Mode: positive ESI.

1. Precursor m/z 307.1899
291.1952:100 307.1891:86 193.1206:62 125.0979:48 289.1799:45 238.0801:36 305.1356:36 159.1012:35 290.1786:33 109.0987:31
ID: Best ion formula, uncertain: C18H27O4+. Observed at 286 s.

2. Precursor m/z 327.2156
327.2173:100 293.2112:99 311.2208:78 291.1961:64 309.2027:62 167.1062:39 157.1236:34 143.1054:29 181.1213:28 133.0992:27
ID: Best ion formula, uncertain: C18H31O5+. A better scan would help confirm this. Observed at 287 s.

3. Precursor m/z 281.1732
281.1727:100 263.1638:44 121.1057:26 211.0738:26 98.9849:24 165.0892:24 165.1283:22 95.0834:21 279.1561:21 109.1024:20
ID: Best ion formula, uncertain: C16H25O4+. A better scan would help confirm this. Much of the strong signal is not assigned to this ion. Observed at 288 s.

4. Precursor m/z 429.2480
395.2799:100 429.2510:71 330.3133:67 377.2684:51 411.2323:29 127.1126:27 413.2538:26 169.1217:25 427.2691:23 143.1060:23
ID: By mass alone: 127.1126 C8H15O+. No formula scored well. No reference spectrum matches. Observed at 288 s.

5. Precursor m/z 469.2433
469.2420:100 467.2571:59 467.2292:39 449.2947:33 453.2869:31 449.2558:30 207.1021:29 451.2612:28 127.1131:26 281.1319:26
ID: No formula scored well. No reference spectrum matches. Observed at 288 s.

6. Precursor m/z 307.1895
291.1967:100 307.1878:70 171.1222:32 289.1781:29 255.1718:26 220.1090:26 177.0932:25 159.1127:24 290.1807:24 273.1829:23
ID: Losses from the precursor: H2O to 289.1781. No formula scored well. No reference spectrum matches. Observed at 288 s.

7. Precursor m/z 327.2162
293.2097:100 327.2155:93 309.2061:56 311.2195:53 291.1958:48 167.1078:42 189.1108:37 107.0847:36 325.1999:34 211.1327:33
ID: Best ion formula, uncertain: C18H31O5+. Observed at 289 s.

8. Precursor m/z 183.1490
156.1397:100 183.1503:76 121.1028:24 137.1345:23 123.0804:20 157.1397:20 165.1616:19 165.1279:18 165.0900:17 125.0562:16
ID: Best ion formula, uncertain: C10H19N2O+. Much of the strong signal is not assigned to this ion. Observed at 289 s.

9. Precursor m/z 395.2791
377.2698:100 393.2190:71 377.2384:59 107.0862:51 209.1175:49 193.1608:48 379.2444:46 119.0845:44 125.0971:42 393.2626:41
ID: Losses from the precursor: H2O to 377.2698. By mass alone: 125.0971 C8H13O+, 107.0862 C8H11+. No formula scored well. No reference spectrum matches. Observed at 290 s.

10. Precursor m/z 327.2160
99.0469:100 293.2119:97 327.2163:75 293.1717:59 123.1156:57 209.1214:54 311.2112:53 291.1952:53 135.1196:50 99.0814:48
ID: Best ion formula, uncertain: C18H31O5+. Observed at 291 s.

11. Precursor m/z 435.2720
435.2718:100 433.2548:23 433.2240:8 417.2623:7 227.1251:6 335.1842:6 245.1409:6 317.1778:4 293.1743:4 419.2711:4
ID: Losses from the precursor: H2O to 417.2623. No formula scored well. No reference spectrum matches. Observed at 292 s.

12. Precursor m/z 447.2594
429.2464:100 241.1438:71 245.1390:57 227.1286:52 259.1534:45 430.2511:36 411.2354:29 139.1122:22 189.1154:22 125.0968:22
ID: Best ion formula, uncertain: C22H39O9+. Observed at 292 s.
Peaks: m/z 125.0968 C8H13O+ | m/z 139.1122 C9H15O+ | m/z 227.1286 C12H19O4+ | m/z 241.1438 C13H21O4+ | m/z 245.1390 C12H21O5+ | m/z 259.1534 C13H23O5+ | m/z 411.2354 C22H35O7+ (loss of 2 H2O) | m/z 429.2464 C22H37O8+ (loss of H2O)

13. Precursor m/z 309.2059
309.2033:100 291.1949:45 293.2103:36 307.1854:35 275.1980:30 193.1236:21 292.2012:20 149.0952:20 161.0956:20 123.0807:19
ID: Losses from the precursor: H2O to 291.1949. By mass alone: 123.0807 C8H11O+. No formula scored well. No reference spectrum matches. Observed at 292 s.

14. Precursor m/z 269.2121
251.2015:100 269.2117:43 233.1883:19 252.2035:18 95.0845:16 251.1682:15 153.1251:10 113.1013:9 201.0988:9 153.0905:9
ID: Best ion formula, uncertain: C16H29O3+. Observed at 293 s.
Peaks: m/z 95.0845 C7H11+ | m/z 153.0905 C9H13O2+ | m/z 251.2015 C16H27O2+ (loss of H2O) | m/z 269.2117 precursor

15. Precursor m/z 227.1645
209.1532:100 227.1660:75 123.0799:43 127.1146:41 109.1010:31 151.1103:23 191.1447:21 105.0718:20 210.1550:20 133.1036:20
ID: Losses from the precursor: H2O to 209.1532. By mass alone: 109.1010 C8H13+. No formula scored well. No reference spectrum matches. Observed at 294 s.

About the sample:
Listed for the study as a whole: Homo sapiens, environmental samples
Acquired on: maXis
Preparation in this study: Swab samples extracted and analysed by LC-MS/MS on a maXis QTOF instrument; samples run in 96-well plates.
Material: house wall surface
Project: Amazon skin and environmental samples
